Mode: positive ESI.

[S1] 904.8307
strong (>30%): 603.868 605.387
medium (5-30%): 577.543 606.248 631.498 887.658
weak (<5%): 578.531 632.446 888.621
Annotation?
Ion formula probably C57H110NO6+. This scan alone may not settle the call. Much of the strong signal is not assigned to this ion. RT = 1699 s

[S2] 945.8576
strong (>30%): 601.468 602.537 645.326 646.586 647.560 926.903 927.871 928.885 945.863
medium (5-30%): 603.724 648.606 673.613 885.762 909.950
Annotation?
Ion formula probably C59H113N2O6+. This ion alone may not settle the call. RT = 1704 s

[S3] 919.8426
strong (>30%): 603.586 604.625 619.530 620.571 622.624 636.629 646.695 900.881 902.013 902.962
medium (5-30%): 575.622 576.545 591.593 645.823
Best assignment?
Ion formula probably C57H111N2O6+. This ion alone may not settle the call. RT = 1704 s

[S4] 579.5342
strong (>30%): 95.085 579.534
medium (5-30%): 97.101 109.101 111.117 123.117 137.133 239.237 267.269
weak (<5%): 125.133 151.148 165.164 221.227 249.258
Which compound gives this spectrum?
Assigned ions: 123.117 C9H15+, 109.101 C8H13+, 97.101 C7H13+, 95.085 C7H11+. Ion formula probably C37H71O4+. RT = 1706 s

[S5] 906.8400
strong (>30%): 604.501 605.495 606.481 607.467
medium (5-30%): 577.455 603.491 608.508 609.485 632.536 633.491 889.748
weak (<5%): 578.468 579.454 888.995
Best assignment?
Composition C57H110NO6+; not identified further. What was isolated is the M+2 isotope of that ion. RT = 1712 s

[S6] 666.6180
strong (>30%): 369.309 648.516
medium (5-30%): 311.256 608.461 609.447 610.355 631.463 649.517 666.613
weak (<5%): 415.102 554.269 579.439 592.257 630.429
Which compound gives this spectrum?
Composition C45H80NO2+; not identified further. This scan alone may not settle the call. Much of the strong signal is not assigned to this ion. RT = 1719 s

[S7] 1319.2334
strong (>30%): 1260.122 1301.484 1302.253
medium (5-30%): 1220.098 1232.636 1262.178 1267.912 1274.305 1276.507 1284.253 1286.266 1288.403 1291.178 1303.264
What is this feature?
Ion formula probably C90H160NO4+. This ion alone may not settle the call. RT = 1722 s

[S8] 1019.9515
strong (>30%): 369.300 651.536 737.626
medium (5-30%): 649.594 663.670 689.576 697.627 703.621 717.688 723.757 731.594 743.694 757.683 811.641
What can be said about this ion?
Ion formula probably C72H123O2+. This scan alone may not settle the call. Much of the strong signal is not assigned to this ion. RT = 1724 s

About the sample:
Mass spectrometer: LTQ Velos ETD
Sample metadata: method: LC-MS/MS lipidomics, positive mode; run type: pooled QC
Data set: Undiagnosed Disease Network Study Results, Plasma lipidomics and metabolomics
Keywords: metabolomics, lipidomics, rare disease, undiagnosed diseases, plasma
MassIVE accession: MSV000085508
